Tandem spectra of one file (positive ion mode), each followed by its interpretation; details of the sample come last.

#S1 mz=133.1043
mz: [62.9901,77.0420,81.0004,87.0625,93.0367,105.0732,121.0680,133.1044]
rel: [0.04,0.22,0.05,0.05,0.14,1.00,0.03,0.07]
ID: Likely formula C7H16S ([M+H]+, ion C7H17S+). Class: Thiols. RT = 7.1 min.
Annotated peaks: 133.1044: C7H17S+ (precursor); 105.0732: C5H13S+ (loss of C2H4); 77.0420: C3H9S+ (loss of C4H8)
Chance of each structure for C7H16S [M+H]+: Heptane-1-thiol, CCCCCCCS: 0.26; none of these: 0.74

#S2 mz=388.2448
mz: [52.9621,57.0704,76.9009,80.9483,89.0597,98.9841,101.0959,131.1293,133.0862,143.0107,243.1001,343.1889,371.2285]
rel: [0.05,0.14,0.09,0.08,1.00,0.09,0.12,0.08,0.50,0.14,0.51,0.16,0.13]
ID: Best ion formula, uncertain: C18H34N3O6+. The call may need more than this one scan. RT = 7.2 min.
Annotated peaks: 133.0862: C6H13O3+; 101.0959: C6H13O+; 89.0597: C4H9O2+; 57.0704: C4H9+

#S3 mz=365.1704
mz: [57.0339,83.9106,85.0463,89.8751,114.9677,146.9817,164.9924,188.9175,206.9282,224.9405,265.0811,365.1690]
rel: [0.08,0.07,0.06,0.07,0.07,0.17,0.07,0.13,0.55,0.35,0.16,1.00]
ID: Best ion formula, uncertain: C14H31NaO7P+. The call may need more than this one scan. RT = 7.2 min

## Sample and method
Acquired on: Q-Exactive plus
Study design: Standard mixtures (NIH and NIST sets) were measured at several concentrations with different Q-Exactive LC-MS settings to develop the MassFuser tool. Blanks and a QC mix are included.
Run type: blank
Project: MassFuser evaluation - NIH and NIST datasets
